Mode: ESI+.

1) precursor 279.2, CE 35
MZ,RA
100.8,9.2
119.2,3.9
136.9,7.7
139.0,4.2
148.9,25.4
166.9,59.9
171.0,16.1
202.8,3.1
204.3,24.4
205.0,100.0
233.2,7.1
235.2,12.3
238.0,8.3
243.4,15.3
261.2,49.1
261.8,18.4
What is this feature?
Best ion formula, uncertain: C16H23O4+. This spectrum alone may not be enough to confirm it. Retention 50.7 min.

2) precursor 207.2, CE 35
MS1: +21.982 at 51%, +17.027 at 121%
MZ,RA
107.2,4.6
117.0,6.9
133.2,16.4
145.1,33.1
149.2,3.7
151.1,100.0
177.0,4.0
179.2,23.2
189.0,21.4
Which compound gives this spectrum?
Best ion formula, uncertain: C10H23O4+. This spectrum alone may not be enough to confirm it. Retention 50.4 min.

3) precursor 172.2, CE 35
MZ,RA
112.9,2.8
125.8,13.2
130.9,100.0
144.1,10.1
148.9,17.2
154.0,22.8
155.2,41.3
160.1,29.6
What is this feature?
Best ion formula, uncertain: C10H22NO+. This spectrum alone may not be enough to confirm it. Retention 50.8 min.

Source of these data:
Mass spectrometer: LTQ-FT (Thermo Fisher Scientific)
Run details: blank injection
Data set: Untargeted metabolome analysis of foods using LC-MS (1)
